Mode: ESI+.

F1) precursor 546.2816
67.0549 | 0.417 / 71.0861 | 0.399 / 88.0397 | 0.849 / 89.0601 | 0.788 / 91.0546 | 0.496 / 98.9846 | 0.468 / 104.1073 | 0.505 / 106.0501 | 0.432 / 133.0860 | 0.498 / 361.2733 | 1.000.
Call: Tentatively the lipid LPS 20:4 (C26H44NO9P, [M+H]+). (p = 0.66). RT 187 s.
Peak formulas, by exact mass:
67.0549 C5H7+
71.0861 C5H11+
88.0397 C3H6NO2+
89.0601 C4H9O2+
91.0546 C7H7+
98.9846 H4O4P+
104.1073 C5H14NO+
106.0501 C3H8NO3+
133.0860 C6H13O3+
361.2733 C23H37O3+ loss of C3H8NO6P

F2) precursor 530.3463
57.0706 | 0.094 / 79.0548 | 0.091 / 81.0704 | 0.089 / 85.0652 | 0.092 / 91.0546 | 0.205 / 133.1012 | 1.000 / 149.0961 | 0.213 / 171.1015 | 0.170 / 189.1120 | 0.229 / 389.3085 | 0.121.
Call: Ion C31H48NO6+, likely [M+NH4]+ of C31H44O6; structure open. Likely class: Benzene and substituted derivatives. (p = 0.89). RT 190 s.
Peak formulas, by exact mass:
57.0706 C4H9+
79.0548 C6H7+
81.0704 C6H9+
85.0652 C5H9O+
91.0546 C7H7+
133.1012 C10H13+
149.0961 C10H13O+
171.1015 C9H15O3+
189.1120 C9H17O4+
389.3085 C28H39N+•

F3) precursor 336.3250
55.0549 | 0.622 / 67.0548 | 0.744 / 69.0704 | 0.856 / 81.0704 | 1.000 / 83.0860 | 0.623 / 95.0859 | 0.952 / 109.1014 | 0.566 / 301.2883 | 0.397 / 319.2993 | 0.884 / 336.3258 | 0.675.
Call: Tentatively the lipid FA 22:2 amide (C22H41NO, [M+H]+). (p = 0.61). RT 187 s.
Peak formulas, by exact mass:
55.0549 C4H7+
67.0548 C5H7+
69.0704 C5H9+
81.0704 C6H9+
83.0860 C6H11+
95.0859 C7H11+
109.1014 C8H13+
301.2883 C22H37+ loss of H2O + NH3
319.2993 C22H39O+ loss of NH3
336.3258 C22H42NO+ precursor

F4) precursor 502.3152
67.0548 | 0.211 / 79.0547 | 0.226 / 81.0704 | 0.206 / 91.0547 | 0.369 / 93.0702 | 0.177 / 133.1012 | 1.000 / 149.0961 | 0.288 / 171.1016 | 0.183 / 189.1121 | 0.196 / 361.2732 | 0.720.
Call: Likely CCCc1ccc(C2OC(C(O)CO)C3OC(c4ccc(CCC)cc4)OC(CCC)C3O2)cc1 (C29H40O6, [M+NH4]+). (p = 0.73). RT 190 s.
Ranked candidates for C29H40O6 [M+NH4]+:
CCCc1ccc(C2OC(C(O)CO)C3OC(c4ccc(CCC)cc4)OC(CCC)C3O2)cc1 0.73
not listed 0.27
Peak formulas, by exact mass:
67.0548 C5H7+
79.0547 C6H7+
81.0704 C6H9+
91.0547 C7H7+ benzyl/tropylium
93.0702 C7H9+
133.1012 C10H13+
149.0961 C10H13O+
171.1016 C9H15O3+
189.1121 C9H17O4+
361.2732 C23H37O3+ loss of C6H7NO3

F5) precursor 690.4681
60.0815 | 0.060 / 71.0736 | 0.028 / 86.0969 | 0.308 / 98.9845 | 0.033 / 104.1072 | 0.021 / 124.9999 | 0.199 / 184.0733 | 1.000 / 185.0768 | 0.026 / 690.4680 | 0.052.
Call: Ion formula probably C36H69NO9P+. Another ion of the same compound would help confirm this. (p = 0.87). RT 191 s.
Peak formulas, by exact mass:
60.0815 C3H10N+
86.0969 C5H12N+
124.9999 C2H6O4P+
184.0733 C5H15NO4P+
690.4680 C36H69NO9P+ precursor

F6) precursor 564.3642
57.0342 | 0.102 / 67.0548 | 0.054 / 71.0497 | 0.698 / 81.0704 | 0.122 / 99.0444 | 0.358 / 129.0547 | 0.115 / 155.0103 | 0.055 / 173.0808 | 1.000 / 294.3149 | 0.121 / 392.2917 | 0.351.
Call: Ion formula probably C28H55NO8P+. RT 188 s.
Peak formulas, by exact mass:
57.0342 C3H5O+
67.0548 C5H7+
71.0497 C4H7O+
81.0704 C6H9+
99.0444 C5H7O2+
129.0547 C6H9O3+
155.0103 C3H8O5P+
173.0808 C8H13O4+
294.3149 C20H40N+
392.2917 C20H43NO4P+ loss of C8H12O4

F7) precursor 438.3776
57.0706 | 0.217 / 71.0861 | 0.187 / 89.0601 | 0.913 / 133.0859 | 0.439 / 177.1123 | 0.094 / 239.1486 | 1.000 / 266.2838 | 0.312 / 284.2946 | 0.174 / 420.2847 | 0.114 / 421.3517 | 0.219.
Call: Ion C23H52NO6+, likely [M+NH4]+ of C23H48O6; structure open. Likely class: Organooxygen compounds. (p = 0.83). RT 189 s.
Ranked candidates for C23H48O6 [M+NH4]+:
2-[2-[2-[2-(2-tridecoxyethoxy)ethoxy]ethoxy]ethoxy]ethanol, CCCCCCCCCCCCCOCCOCCOCCOCCOCCO 0.13
CCCCCCCCCCCC(C)OCCOCCOCCOCCOCCO (in silico) 0.08
CCCCCCCC(CCCCC)OCCOCCOCCOCCOCCO 0.03
not listed 0.76
Peak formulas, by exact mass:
57.0706 C4H9+
71.0861 C5H11+
239.1486 C10H23O6+ loss of C13H29N
421.3517 C23H49O6+ loss of NH3

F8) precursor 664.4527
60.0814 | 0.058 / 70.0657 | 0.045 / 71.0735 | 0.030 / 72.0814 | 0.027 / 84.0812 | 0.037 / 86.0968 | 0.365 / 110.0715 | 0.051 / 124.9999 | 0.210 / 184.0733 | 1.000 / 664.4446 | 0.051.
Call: Likely the lipid PC 26:1;O (C34H66NO9P, [M+H]+). (p = 0.77). RT 188 s.
Peak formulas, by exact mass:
60.0814 C3H10N+
70.0657 C4H8N+
86.0968 C5H12N+
124.9999 C2H6O4P+
184.0733 C5H15NO4P+

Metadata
Sample origin: Golden Syrian hamster
Acquired on: Q Exactive Plus
Sample: material: spleen; treatment: no antibiotics; health: uninfected; method: C8 column, positive mode, Q Exactive Plus
Project: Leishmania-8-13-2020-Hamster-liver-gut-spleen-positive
